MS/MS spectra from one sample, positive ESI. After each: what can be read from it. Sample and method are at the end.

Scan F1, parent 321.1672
71.0858 4 C5H11+
81.0701 6 C6H9+
93.0697 4 C7H9+
95.0492 5 C6H7O+
95.0855 6 C7H11+
99.0803 4 C6H11O+
105.0696 3 C8H9+
107.0854 4 C8H11+
119.0854 4 C9H11+
133.1011 4 C10H13+ (C6H13NaO5 lost)
151.1116 12 C10H15O+ (C6H11NaO4 lost)
177.1271 4 C12H17O+ (C4H9NaO4 lost)
275.2002 15
321.1670 100 C16H26NaO5+ (precursor)
Best ion formula, uncertain: C16H26NaO5+. A better scan would help confirm this. (p = 0.89). RT = 4.9 min

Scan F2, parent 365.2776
71.0858 5 C5H11+
84.0808 4 C5H10N+
95.0854 3 C7H11+
99.0802 4 C6H11O+
109.1011 3 C8H13+
126.0524 50 C4H9NNaO2+
133.1010 3 C10H13+
204.1750 12
222.1861 3
240.2321 31 C15H30NO+ (C4H8NNaO2 lost)
262.2140 46 C15H29NNaO+ (C4H9NO2 lost)
267.2066 19 C15H27N2O2+ (C4H11NaO lost)
307.2717 58 C17H36N2NaO+ (C2H2O2 lost)
365.2775 100 C19H38N2NaO3+ (precursor)
Likely Lauramidopropyl betaine, CCCCCCCCCCCC(=O)NCCC[N+](C)(C)CC(=O)[O-] or a close isomer (C19H38N2O3, [M+Na]+). Likely class: Carboxylic acids and derivatives. (p = 0.90). RT = 5.0 min.
Chance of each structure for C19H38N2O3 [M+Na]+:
- Lauramidopropyl betaine, CCCCCCCCCCCC(=O)NCCC[N+](C)(C)CC(=O)[O-] 0.90
- none of these 0.10

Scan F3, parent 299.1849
81.0701 62 C6H9+
87.0443 43 C4H7O2+
93.0699 46 C7H9+
95.0855 54 C7H11+
121.1010 80
145.1010 42 C11H13+ (C5H14O5 lost)
147.1165 65 C11H15+ (C5H12O5 lost)
171.1164 91 C13H15+ (C3H12O5 lost)
175.1118 43
189.1273 61 C13H17O+ (C3H10O4 lost)
193.1221 56 C12H17O2+ (C4H10O3 lost)
217.1222 100 C14H17O2+ (C2H10O3 lost)
235.1323 60 C14H19O3+ (C2H8O2 lost)
281.2250 89
Likely formula C16H26O5 ([M+H]+, ion C16H27O5+). (p = 0.84). RT = 5.0 min

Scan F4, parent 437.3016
84.0810 10 C5H10N+
97.1012 18 C7H13+
107.0856 9 C8H11+
125.0960 16 C8H13O+
130.0858 7 C6H12NO2+
138.1274 8 C9H16N+
204.1746 100 C14H22N+
267.2066 85 C15H27N2O2+ (C9H14O3 lost)
276.1956 44 C17H26NO2+ (C7H15NO3 lost)
321.2184 7
339.2278 25 C18H31N2O4+ (C6H10O lost)
374.2702 7
419.2906 11 C24H39N2O4+ (H2O lost)
437.2990 54 C24H41N2O5+ (precursor)
Best ion formula, uncertain: C24H41N2O5+. (p = 0.64). RT = 5.0 min

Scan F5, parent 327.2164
81.0701 28 C6H9+
95.0856 22 C7H11+
105.0698 24 C8H9+
121.1009 25
123.0804 21 C8H11O+
145.1008 21 C11H13+ (C7H18O5 lost)
147.1167 38 C11H15+ (C7H16O5 lost)
171.1167 75 C13H15+ (C5H16O5 lost)
175.1114 22 C12H15O+ (C6H16O4 lost)
189.1272 60
193.1222 22 C12H17O2+ (C6H14O3 lost)
199.1118 24
217.1222 100
235.1326 52
Ion formula C18H31O5+; adduct and structure open. A better scan would help confirm this. (p = 0.97). RT = 5.0 min

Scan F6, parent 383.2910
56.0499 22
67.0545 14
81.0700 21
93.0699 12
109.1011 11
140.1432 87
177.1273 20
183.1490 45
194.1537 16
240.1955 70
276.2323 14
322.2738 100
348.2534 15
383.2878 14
Precursor loses H2O + NH3 to 348.2534. Fragments with one fitting formula: 140.1432 C9H18N+, 109.1011 C8H13+, 93.0699 C7H9+, 81.0700 C6H9+, 67.0545 C5H7+, 56.0499 C3H6N+. Candidate ion formulas, none certain: C21H39N2O4+ (97% of fragment height). RT = 5.0 min

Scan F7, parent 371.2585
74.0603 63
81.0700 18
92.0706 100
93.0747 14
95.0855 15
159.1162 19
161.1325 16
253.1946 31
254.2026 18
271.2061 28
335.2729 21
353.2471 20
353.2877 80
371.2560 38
Ion formula C24H35O3+; adduct and structure open. A better scan would help confirm this. Some main peaks are unassigned, so the spectrum may be mixed. RT = 5.1 min

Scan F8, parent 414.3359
76.0395 42 C2H6NO2+
81.0700 17 C6H9+
95.0855 17 C7H11+
107.0854 20 C8H11+
147.1167 19 C11H15+
158.0812 28
159.1170 18 C12H15+
161.1325 20 C12H17+
175.1481 19 C13H19+
201.1636 29 C15H21+
215.1789 24 C16H23+ (C11H21NO2 lost)
321.2572 28 C24H33+ (C3H11NO2 lost)
339.2679 37 C24H35O+ (C3H9NO lost)
414.3368 100 C27H44NO2+ (precursor)
Best ion formula, uncertain: C27H44NO2+. (p = 0.69). RT = 5.1 min.
Chance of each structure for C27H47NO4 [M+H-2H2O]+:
- CC(CCC(=O)NCCCO)C1CCC2C3CC(O)C4CC(O)CCC4(C)C3CCC12C 0.30
- CC(CCC(=O)O)C1CCC2C3C(O)CC4CC(NCCCO)CCC4(C)C3CCC12C 0.15
- CC(CCC(=O)NCCCO)C1CCC2C3CCC4CC(O)CCC4(C)C3CC(O)C12C 0.05
- none of these 0.50

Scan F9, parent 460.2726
71.0858 8 C5H11+
99.0804 9 C6H11O+
100.0216 25 C4H6NS+
109.1010 13 C8H13+
146.0269 100 C5H8NO2S+
155.1066 12 C9H15O2+
173.1170 28 C9H17O3+
201.1482 27 C11H21O3+
228.1040 10
254.1220 9
321.2421 32 C20H33O3+ (C3H9NO3S lost)
328.1572 57 C16H26NO4S+ (C7H16O2 lost)
344.1889 18 C17H30NO4S+ (C6H12O2 lost)
442.2616 41 C23H40NO5S+ (H2O lost)
Likely formula C23H41NO6S ([M+H]+, ion C23H42NO6S+). (p = 0.81). RT = 5.1 min

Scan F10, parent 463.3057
81.0699 6 C6H9+
95.0856 6 C7H11+
99.0439 7 C5H7O2+
107.0854 6 C8H11+
127.0387 6 C6H7O3+
145.1005 8 C11H13+
147.1170 11 C11H15+
157.1016 5 C12H13+
159.1173 10 C12H15+
173.1320 9 C13H17+
253.1949 72 C19H25+
271.2054 100 C19H27O+ (C8H16O5 lost)
289.2159 28 C19H29O2+ (C8H14O4 lost)
463.3037 13 C27H43O6+ (precursor)
Likely formula C27H42O6 ([M+H]+, ion C27H43O6+). (p = 0.83). RT = 5.2 min

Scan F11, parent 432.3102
76.0395 28 C2H6NO2+
81.0699 21 C6H9+
95.0852 19 C7H11+
98.0963 27 C6H12N+
104.0706 23 C4H10NO2+
107.0856 16 C8H11+
135.1166 22 C10H15+
136.0615 25
146.0963 77 C10H12N+
215.1794 23 C16H23+
245.1646 50
321.2574 30 C24H33+ (C2H9NO4 lost)
339.2682 34 C24H35O+ (C2H7NO3 lost)
414.3025 100
Ion formula C26H42NO4+; adduct and structure open. (p = 1.00). RT = 5.2 min

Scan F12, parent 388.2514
81.0699 45 C6H9+
95.0854 52 C7H11+
109.1012 24 C8H13+
121.1011 23
131.0853 22 C10H11+
145.1008 23 C11H13+
201.1638 28 C15H21+ (C5H17NO4S lost)
211.1482 30 C16H19+ (C4H19NO4S lost)
229.1588 34
247.1691 100
279.1412 65
297.1517 26
343.1929 25 C18H31O4S+ (C2H7N lost)
371.2239 21 C20H35O4S+ (NH3 lost)
Ion formula C20H38NO4S+; adduct and structure open. Likely class: Fatty Acyls. A better scan would help confirm this. (p = 0.97). RT = 5.2 min

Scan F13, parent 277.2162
67.0546 24 C5H7+
69.0702 21 C5H9+
79.0544 20 C6H7+ (C12H22O2 lost)
81.0700 37 C6H9+ (C12H20O2 lost)
83.0856 33 C6H11+ (C12H18O2 lost)
93.0699 39 C7H9+ (C11H20O2 lost)
95.0854 27 C7H11+ (C11H18O2 lost)
107.0855 29 C8H11+ (C10H18O2 lost)
121.1011 50
135.1167 46 C10H15+ (C8H14O2 lost)
147.1166 16 C11H15+ (C7H14O2 lost)
149.1324 23 C11H17+ (C7H12O2 lost)
231.1412 100
277.2158 61 C18H29O2+ (precursor)
Ion formula C18H29O2+; adduct and structure open. Likely class: Fatty Acyls. (p = 1.00). RT = 5.2 min

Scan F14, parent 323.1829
67.0545 18 C5H7+
69.0702 22 C5H9+
81.0700 32 C6H9+
93.0698 26 C7H9+
95.0854 28 C7H11+
99.0803 14 C6H11O+
107.0855 22 C8H11+
121.1011 31
125.0959 18 C8H13O+ (C8H15NaO4 lost)
135.1166 26 C10H15+ (C6H13NaO5 lost)
147.1167 13 C11H15+ (C5H13NaO5 lost)
149.1325 13 C11H17+ (C5H11NaO5 lost)
277.2159 38
323.1826 100 C16H28NaO5+ (precursor)
Best ion formula, uncertain: C16H28NaO5+. A better scan would help confirm this. (p = 0.66). RT = 5.2 min

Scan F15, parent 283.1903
67.0546 16 C5H7+
81.0700 20 C6H9+
107.0491 27 C7H7O+ (C9H20O3 lost)
121.1010 20
131.0856 24 C10H11+ (C6H16O4 lost)
145.1009 47 C11H13+ (C5H14O4 lost)
149.0960 25 C10H13O+ (C6H14O3 lost)
155.0854 18 C12H11+ (C4H16O4 lost)
163.1115 25 C11H15O+ (C5H12O3 lost)
167.1429 21 C11H19O+ (C5H8O3 lost)
173.0960 34
191.1064 100
237.1458 18
255.1601 17
Likely formula C16H26O4 ([M+H]+, ion C16H27O4+). (p = 0.85). RT = 5.2 min

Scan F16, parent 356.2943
81.0700 60 C6H9+
95.0855 65 C7H11+
107.0854 69 C8H11+
109.1012 64 C8H13+
119.0853 55 C9H11+
121.1010 62
135.1168 59 C10H15+
145.1010 54 C11H13+
147.1166 74 C11H15+
159.1168 54 C12H15+ (C12H23NO lost)
161.1324 52 C12H17+ (C12H21NO lost)
215.1792 55 C16H23+ (C8H15NO lost)
321.2573 53 C24H33+ (H2O + NH3 lost)
339.2678 100 C24H35O+ (NH3 lost)
Likely formula C24H41NO3 ([M+H-2H2O]+, ion C24H38NO+). (p = 0.78). RT = 5.2 min.
Chance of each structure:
- CC(CCC(N)=O)C1CCC2C3CC(O)C4CC(O)CCC4(C)C3CCC12C as [M+H-2H2O]+ (in silico) 0.08
- CC(CCC(N)=O)C1CCC2C3C(O)CC4CC(O)CCC4(C)C3CCC12C as [M+H-2H2O]+ 0.04
- CC(CCC(N)=O)C1CCC2C3CC=C4CC(O)CCC4(C)C3CCC12C as [M+H-H2O]+ 0.03
- none of these 0.85

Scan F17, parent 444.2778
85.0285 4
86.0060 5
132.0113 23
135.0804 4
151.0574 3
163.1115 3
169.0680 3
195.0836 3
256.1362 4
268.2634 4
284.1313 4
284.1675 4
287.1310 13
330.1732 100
Candidate ion formulas, none certain: C23H42NO5S+ (100% of fragment height). If C23H42NO5S+: fragment formulas: 330.1732 C16H28NO4S+, 287.1310 C14H23O4S+, 268.2634 C17H34NO+, 256.1362 C13H22NO2S+, 135.0804 C9H11O+, 132.0113 C4H6NO2S+, 86.0060 C3H4NS+. RT = 5.3 min

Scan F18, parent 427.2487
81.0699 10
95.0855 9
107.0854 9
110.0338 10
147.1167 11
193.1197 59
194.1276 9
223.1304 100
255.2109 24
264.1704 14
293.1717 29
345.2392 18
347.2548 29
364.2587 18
Best ion formula, uncertain: C26H35O5+. A better scan would help confirm this. Some main peaks are unassigned, so the spectrum may be mixed. RT = 5.3 min

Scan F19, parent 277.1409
67.0545 22 C5H7+
79.0543 18 C6H7+ (C8H15NaO4 lost)
81.0700 31 C6H9+ (C8H13NaO4 lost)
93.0697 37 C7H9+ (C7H13NaO4 lost)
95.0854 30 C7H11+ (C7H11NaO4 lost)
107.0853 34 C8H11+ (C6H11NaO4 lost)
109.1010 16 C8H13+ (C6H9NaO4 lost)
121.1010 34
133.1010 18 C10H13+ (C4H9NaO4 lost)
135.1166 32 C10H15+ (C4H7NaO4 lost)
147.1167 16 C11H15+ (C3H7NaO4 lost)
149.1324 17 C11H17+ (C3H5NaO4 lost)
259.1876 96
277.1410 100 C14H22NaO4+ (precursor)
Likely formula C14H22O4 ([M+Na]+, ion C14H22NaO4+). (p = 0.86). RT = 5.3 min

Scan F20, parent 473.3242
81.0697 8 C6H9+
93.0695 6 C7H9+
95.0854 11 C7H11+
107.0852 10 C8H11+
109.1008 8 C8H13+
119.0852 9 C9H11+
121.1008 8
133.1002 6 C10H13+
145.1012 6 C11H13+
147.1168 7 C11H15+
149.1322 6 C11H17+
153.0516 6
455.3132 16
473.3232 100 C29H45O5+ (precursor)
Best ion formula, uncertain: C29H45O5+. A better scan would help confirm this. (p = 0.72). RT = 5.3 min

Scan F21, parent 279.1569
67.0545 59 C5H7+
69.0702 19 C5H9+
71.0857 31 C5H11+
81.0700 100 C6H9+ (C8H15NaO4 lost)
93.0699 26 C7H9+ (C7H15NaO4 lost)
95.0855 92 C7H11+ (C7H13NaO4 lost)
99.0803 29 C6H11O+ (C8H13NaO3 lost)
109.1012 52 C8H13+ (C6H11NaO4 lost)
121.1011 25
123.1167 25 C9H15+ (C5H9NaO4 lost)
135.1167 25 C10H15+ (C4H9NaO4 lost)
147.1167 36 C11H15+ (C3H9NaO4 lost)
261.2213 27
279.1566 46 C14H24NaO4+ (precursor)
Best ion formula, uncertain: C14H24NaO4+. Another ion of the same compound would help confirm this. (p = 0.89). RT = 5.3 min

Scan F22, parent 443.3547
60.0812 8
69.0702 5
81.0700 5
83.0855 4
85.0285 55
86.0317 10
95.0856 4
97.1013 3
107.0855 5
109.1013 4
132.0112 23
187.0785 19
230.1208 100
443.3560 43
Best ion formula, uncertain: C25H48NO5+. The selected precursor is its M+1 isotope peak. RT = 5.4 min

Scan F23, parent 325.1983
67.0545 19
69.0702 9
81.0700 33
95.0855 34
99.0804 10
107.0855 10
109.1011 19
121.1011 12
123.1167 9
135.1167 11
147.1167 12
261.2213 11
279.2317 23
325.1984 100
Fragments with one fitting formula: 147.1167 C11H15+, 135.1167 C10H15+, 123.1167 C9H15+, 109.1011 C8H13+, 107.0855 C8H11+, 99.0804 C6H11O+, 95.0855 C7H11+, 81.0700 C6H9+, 69.0702 C5H9+, 67.0545 C5H7+. RT = 5.4 min

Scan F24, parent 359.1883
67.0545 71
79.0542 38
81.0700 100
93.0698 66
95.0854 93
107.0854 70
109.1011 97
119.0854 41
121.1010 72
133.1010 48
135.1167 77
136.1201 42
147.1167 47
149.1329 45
Fragments with one fitting formula: 149.1329 C11H17+, 147.1167 C11H15+, 135.1167 C10H15+, 133.1010 C10H13+, 119.0854 C9H11+, 109.1011 C8H13+, 107.0854 C8H11+, 95.0854 C7H11+, 93.0698 C7H9+, 81.0700 C6H9+, 79.0542 C6H7+, 67.0545 C5H7+. Candidate ion formulas, none certain: C21H28ClN2O+ (84% of fragment height). RT = 5.4 min

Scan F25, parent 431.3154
81.0699 16 C6H9+
83.0855 14 C6H11+
95.0855 23 C7H11+
107.0853 17 C8H11+
109.1012 15 C8H13+
121.1011 21
133.1012 18 C10H13+
135.1166 22 C10H15+
147.1167 19 C11H15+
149.1324 14 C11H17+
161.1322 21 C12H17+
255.2106 27 C19H27+ (C8H16O4 lost)
413.3051 31 C27H41O3+ (H2O lost)
431.3157 100 C27H43O4+ (precursor)
Likely CC(CCCC(CO)C(=O)O)C1CCC2C3C(O)CC4CC(O)CCC4(C)C3CC(O)C12C or a close isomer (C27H46O6, [M+H-2H2O]+). (p = 0.84). RT = 5.5 min.
Chance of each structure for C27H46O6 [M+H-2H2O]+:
- CC(CCCC(CO)C(=O)O)C1CCC2C3C(O)CC4CC(O)CCC4(C)C3CC(O)C12C 0.30
- CC(CCC(O)C(C)C(=O)O)C1CCC2C3C(O)CC4CC(O)CCC4(C)C3CC(O)C12C 0.07
- CC(CC(O)CC(C)C1CCC2C3C(O)CC4CC(O)CCC4(C)C3CC(O)C12C)C(=O)O 0.04
- none of these 0.59

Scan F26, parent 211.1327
67.0545 24 C5H7+ (C7H12O3 lost)
69.0701 14 C5H9+ (C7H10O3 lost)
81.0699 60 C6H9+ (C6H10O3 lost)
91.0542 24 C7H7+ (C5H12O3 lost)
95.0855 17 C7H11+ (C5H8O3 lost)
97.0648 15 C6H9O+ (C6H10O2 lost)
105.0698 39 C8H9+ (C4H10O3 lost)
119.0855 37 C9H11+ (C3H8O3 lost)
121.1011 20
123.1166 30 C9H15+ (C3H4O3 lost)
147.1167 100 C11H15+ (CH2O2 + H2O lost)
157.1012 30 C12H13+ (3 H2O lost)
165.1274 27 C11H17O+ (CH2O2 lost)
175.1115 27 C12H15O+ (2 H2O lost)
Tentatively the lipid FA 12:2;O2 (C12H20O4, [M+H-H2O]+). (p = 0.50). RT = 5.5 min

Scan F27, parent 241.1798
67.0546 52 C5H7+ (C9H18O3 lost)
69.0701 47 C5H9+ (C9H16O3 lost)
81.0700 100 C6H9+ (C8H16O3 lost)
85.0648 32 C5H9O+ (C9H16O2 lost)
93.0698 62 C7H9+ (C7H16O3 lost)
95.0854 52 C7H11+ (C7H14O3 lost)
97.0648 39 C6H9O+ (C8H16O2 lost)
107.0855 51 C8H11+ (C6H14O3 lost)
121.1012 40
131.0854 31 C10H11+ (C4H14O3 lost)
135.1167 41 C10H15+ (C4H10O3 lost)
149.1326 54 C11H17+ (C3H8O3 lost)
159.1165 55 C12H15+ (C2H10O3 lost)
167.1067 32 C10H15O2+ (C4H10O lost)
Tentatively the lipid FA 12:2;O ethyl ester (C14H24O3, [M+H]+). (p = 0.56). RT = 5.5 min

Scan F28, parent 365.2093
57.0703 24 C4H9+
67.0545 8 C5H7+
69.0703 9 C5H9+
71.0858 26 C5H11+
81.0700 13 C6H9+
83.0857 7 C6H11+
85.1013 14 C6H13+
95.0854 26 C7H11+
98.9842 23 H4O4P+
109.1012 13 C8H13+
123.1167 9 C9H15+
155.0103 100 C3H8O5P+
211.2044 8
283.2047 12
Best ion formula, uncertain: C17H34O6P+. (p = 0.61). RT = 5.5 min

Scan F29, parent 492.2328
57.0702 11 C4H9+
71.0858 11 C5H11+
86.0965 9 C5H12N+
95.0854 7 C7H11+
104.1069 29 C5H14NO+
120.9660 32
176.9922 9 C3H7NaO5P+
184.0732 41
195.0022 13 C3H9NaO6P+
207.9981 50 C3H8NNaO6P+
285.2424 84 C17H33O3+
387.1899 41 C17H33NaO6P+ (C3H7NO3 lost)
405.2006 100 C17H35NaO7P+ (C3H5NO2 lost)
492.2351 27 C20H40NNaO9P+ (precursor)
Tentatively the lipid LPS 14:0 (C20H40NO9P, [M+Na]+). (p = 0.67). RT = 5.5 min

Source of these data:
Source given for the study: environmental samples
Acquired on: Q Exactive
Method: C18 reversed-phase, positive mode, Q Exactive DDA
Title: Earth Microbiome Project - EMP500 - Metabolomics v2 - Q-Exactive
